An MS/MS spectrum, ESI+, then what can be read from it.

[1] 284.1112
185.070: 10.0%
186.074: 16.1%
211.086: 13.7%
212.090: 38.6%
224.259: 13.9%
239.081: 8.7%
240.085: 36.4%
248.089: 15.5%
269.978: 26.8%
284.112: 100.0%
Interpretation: Tentative composition C16H15N2O3+. What was isolated is the M+1 isotope of that ion. RT = 51 s

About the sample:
Listed for the study as a whole: Botrytis cinerea, Bacillus subtilis
Instrument: Q Exactive HF
Sample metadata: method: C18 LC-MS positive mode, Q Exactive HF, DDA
Data set: Botrytis-Bacillus - Interaction
Repository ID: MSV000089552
